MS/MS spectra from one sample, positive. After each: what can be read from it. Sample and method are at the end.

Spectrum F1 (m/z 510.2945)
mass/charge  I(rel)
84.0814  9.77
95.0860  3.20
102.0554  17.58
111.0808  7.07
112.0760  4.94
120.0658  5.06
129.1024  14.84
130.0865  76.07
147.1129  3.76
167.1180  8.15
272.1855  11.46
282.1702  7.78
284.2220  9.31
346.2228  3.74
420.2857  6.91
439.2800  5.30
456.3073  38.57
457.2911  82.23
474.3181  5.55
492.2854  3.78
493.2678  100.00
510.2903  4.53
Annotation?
Fragments with one fitting formula: 167.1180 C9H15N2O+, 130.0865 C6H12NO2+, 129.1024 C6H13N2O+, 120.0658 C4H10NO3+, 111.0808 C7H11O+, 102.0554 C4H8NO2+, 84.0814 C5H10N+. No confident formula. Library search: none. Retention time: 4.0 min.

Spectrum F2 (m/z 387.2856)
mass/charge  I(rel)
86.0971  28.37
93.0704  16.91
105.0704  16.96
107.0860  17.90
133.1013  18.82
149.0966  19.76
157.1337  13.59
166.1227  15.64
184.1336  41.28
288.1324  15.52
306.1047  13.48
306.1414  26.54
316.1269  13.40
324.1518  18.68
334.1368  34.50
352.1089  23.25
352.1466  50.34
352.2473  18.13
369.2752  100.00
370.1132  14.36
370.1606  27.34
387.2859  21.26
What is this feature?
Best ion formula, uncertain: C20H39N2O5+. Estimated probability 0.56. Retention time: 4.4 min.
Peak assignments: 86.0971 C5H12N+; 93.0704 C7H9+; 105.0704 C8H9+; 107.0860 C8H11+; 133.1013 C10H13+; 149.0966 C10H13O+; 157.1337 C8H17N2O+; 166.1227 C10H16NO+; 184.1336 C10H18NO2+; 369.2752 C20H37N2O4+ loss of H2O; 387.2859 precursor

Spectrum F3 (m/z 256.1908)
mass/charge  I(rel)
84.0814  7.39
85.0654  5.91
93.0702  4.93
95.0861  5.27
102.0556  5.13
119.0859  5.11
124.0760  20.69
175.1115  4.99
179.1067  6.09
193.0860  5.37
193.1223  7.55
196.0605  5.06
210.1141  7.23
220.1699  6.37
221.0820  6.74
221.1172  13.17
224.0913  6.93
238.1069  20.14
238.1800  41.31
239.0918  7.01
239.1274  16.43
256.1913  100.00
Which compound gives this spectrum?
Best ion formula, uncertain: C14H26NO3+. Retention time: 4.4 min.

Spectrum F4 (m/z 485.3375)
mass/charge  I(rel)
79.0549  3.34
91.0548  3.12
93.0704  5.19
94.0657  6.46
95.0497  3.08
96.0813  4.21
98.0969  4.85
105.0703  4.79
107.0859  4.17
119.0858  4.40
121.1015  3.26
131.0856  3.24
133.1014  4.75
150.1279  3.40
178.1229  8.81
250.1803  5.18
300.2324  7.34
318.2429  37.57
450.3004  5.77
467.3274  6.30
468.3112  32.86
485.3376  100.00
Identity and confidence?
Ion formula C29H45N2O4+; adduct and structure open. Estimated probability 0.99. Retention time: 4.5 min.
Peak assignments: 79.0549 C6H7+; 91.0548 C7H7+; 93.0704 C7H9+; 94.0657 C6H8N+; 95.0497 C6H7O+; 96.0813 C6H10N+; 98.0969 C6H12N+; 105.0703 C8H9+; 107.0859 C8H11+; 119.0858 C9H11+; 121.1015 C9H13+; 131.0856 C10H11+; 133.1014 C10H13+; 150.1279 C10H16N+; 178.1229 C11H16NO+; 250.1803 C15H24NO2+; 300.2324 C20H30NO+; 467.3274 C29H43N2O3+ loss of H2O; 468.3112 C29H42NO4+ loss of NH3; 485.3376 precursor

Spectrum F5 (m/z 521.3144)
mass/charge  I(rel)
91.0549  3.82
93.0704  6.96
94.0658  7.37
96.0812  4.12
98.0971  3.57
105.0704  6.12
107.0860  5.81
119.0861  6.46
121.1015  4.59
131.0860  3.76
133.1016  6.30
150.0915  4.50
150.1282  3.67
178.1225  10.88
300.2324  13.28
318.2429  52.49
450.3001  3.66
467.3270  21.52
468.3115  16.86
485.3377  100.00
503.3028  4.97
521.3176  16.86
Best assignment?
Fragments with one fitting formula: 133.1016 C10H13+, 119.0861 C9H11+, 107.0860 C8H11+, 105.0704 C8H9+, 94.0658 C6H8N+, 93.0704 C7H9+. Candidate ion formulas, none certain: C29H46ClN2O4+ 0.10. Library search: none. Retention time: 4.8 min.

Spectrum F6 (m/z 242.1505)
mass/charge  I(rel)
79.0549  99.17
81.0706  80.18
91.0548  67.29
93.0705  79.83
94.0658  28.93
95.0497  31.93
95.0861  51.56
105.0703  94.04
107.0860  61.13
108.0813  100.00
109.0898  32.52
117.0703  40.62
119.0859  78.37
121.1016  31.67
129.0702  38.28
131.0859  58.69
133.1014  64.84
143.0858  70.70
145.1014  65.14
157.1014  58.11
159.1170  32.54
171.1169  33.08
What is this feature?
Fragments with one fitting formula: 159.1170 C12H15+, 133.1014 C10H13+, 131.0859 C10H11+, 121.1016 C9H13+, 119.0859 C9H11+, 117.0703 C9H9+, 108.0813 C7H10N+, 107.0860 C8H11+, 105.0703 C8H9+, 95.0861 C7H11+, 95.0497 C6H7O+, 94.0658 C6H8N+, 93.0705 C7H9+, 91.0548 C7H7+, 81.0706 C6H9+, 79.0549 C6H7+. Often a marker: 91.0548 (benzyl or tropylium); isomers are possible. Candidate ion formulas, none certain: C11H20N3O3+ 0.08. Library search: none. Retention time: 4.8 min.

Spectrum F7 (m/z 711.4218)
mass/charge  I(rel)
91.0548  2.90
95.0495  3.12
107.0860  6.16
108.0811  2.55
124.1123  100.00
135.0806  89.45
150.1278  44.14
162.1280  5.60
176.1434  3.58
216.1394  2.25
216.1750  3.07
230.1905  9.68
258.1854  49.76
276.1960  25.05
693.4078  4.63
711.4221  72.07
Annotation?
Candidate ion formulas, none certain: C40H59N2O9+ 0.55. The first would be C40H58N2O9 as [M+H]+. Assuming C40H59N2O9+: fragment formulas: 276.1960 C17H26NO2+, 258.1854 C17H24NO+, 230.1905 C16H24N+, 162.1280 C11H16N+, 150.1278 C10H16N+, 135.0806 C9H11O+, 124.1123 C8H14N+, 107.0860 C8H11+. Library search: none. Retention time: 5.1 min.

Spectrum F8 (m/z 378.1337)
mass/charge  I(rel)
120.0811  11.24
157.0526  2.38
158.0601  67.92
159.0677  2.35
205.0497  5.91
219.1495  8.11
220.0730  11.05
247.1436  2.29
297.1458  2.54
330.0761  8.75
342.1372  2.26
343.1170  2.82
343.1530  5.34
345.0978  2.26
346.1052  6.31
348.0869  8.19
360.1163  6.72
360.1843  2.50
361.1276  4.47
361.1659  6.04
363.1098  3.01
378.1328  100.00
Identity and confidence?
Likely formula C22H19NO5 ([M+H]+, ion C22H20NO5+). Estimated probability 0.88. Retention time: 5.2 min.
Peak assignments: 120.0811 C8H10N+; 158.0601 C10H8NO+; 205.0497 C11H9O4+; 220.0730 C12H12O4+•; 348.0869 C20H14NO5+ loss of C2H6; 378.1328 precursor

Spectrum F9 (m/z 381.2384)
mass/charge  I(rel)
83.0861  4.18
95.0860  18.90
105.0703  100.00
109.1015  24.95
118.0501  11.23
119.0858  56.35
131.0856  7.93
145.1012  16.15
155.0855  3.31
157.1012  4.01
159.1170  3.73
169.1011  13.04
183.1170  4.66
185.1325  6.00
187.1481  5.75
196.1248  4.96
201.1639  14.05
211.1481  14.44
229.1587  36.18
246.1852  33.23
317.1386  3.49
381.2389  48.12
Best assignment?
Fragments with one fitting formula: 131.0856 C10H11+, 119.0858 C9H11+, 118.0501 C4H8NO3+, 109.1015 C8H13+, 105.0703 C8H9+, 95.0860 C7H11+. No confident formula. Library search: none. Retention time: 5.2 min.

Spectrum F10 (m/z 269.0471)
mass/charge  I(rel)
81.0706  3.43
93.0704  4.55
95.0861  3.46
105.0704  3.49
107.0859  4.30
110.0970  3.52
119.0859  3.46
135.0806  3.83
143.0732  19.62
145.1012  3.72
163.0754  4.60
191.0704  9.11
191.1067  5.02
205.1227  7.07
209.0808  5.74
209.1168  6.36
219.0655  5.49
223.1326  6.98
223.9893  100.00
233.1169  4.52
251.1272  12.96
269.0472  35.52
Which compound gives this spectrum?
Best ion formula, uncertain: C12H16BrN2+. What was isolated is the M+2 isotope of that ion. Retention time: 5.3 min.

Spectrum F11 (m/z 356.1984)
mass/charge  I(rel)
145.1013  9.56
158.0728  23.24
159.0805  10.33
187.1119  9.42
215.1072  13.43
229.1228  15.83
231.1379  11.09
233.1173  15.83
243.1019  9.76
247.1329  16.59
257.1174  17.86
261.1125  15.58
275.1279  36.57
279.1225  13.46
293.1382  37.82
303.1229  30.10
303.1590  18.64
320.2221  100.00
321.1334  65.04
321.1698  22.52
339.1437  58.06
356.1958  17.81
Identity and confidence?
Reads as calcium adduct ion (CaC16H32N2O4+). Estimated probability 0.65. Retention time: 5.4 min.

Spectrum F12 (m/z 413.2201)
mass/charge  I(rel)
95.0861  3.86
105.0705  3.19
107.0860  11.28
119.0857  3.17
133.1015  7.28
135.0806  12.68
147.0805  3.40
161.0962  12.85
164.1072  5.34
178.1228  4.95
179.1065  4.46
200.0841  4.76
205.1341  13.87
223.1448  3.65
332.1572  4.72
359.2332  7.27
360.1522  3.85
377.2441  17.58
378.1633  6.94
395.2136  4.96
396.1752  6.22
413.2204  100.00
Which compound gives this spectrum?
Precursor loses HCl to 377.2441. Fragments with one fitting formula: 164.1072 C10H14NO+, 161.0962 C11H13O+, 147.0805 C10H11O+, 135.0806 C9H11O+, 133.1015 C10H13+, 119.0857 C9H11+, 107.0860 C8H11+, 105.0705 C8H9+, 95.0861 C7H11+. No confident formula. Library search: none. Retention time: 5.4 min.

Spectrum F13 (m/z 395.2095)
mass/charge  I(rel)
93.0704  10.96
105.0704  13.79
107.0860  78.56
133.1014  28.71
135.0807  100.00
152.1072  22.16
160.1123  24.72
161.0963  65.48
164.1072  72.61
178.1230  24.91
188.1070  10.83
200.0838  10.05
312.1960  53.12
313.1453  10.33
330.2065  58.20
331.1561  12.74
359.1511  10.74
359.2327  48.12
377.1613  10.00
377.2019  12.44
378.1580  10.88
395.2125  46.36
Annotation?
Fragments with one fitting formula: 164.1072 C10H14NO+, 161.0963 C11H13O+, 160.1123 C11H14N+, 152.1072 C9H14NO+, 135.0807 C9H11O+, 133.1014 C10H13+, 107.0860 C8H11+, 105.0704 C8H9+, 93.0704 C7H9+. Candidate ion formulas, none certain: C20H32N2O4P+ 0.26; C21H32ClN2O3+ 0.12. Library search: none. Retention time: 5.4 min.

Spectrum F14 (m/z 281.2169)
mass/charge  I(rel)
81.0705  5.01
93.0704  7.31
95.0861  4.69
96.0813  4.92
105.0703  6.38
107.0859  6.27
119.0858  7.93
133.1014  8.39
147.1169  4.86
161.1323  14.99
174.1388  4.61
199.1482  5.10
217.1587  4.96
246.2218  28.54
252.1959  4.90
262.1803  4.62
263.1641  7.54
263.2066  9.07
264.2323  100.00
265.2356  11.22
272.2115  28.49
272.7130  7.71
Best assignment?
Fragments with one fitting formula: 81.0705 C6H9+. No confident formula. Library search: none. Retention time: 5.6 min.

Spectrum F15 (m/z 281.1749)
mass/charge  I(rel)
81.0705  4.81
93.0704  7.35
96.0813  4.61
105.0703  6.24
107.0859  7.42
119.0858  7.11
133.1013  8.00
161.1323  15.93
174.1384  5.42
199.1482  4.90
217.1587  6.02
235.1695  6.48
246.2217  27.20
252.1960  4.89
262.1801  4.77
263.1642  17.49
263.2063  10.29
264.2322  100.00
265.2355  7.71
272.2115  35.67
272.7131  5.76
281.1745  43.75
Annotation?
Likely formula C16H24O4 ([M+H]+, ion C16H25O4+). Much of the strong signal is not assigned to this ion. Retention time: 5.6 min.

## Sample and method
Source given for the study: environmental samples
Acquired on: Q Exactive
Preparation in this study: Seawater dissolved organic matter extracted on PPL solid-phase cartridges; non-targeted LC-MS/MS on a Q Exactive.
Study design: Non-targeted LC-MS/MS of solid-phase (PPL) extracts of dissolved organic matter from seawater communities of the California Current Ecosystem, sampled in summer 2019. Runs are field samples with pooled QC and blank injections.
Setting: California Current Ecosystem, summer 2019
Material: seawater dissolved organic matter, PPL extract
Extract: PPL solid-phase extraction
Dataset: Marine Environmental Metabolomics CCE 2019
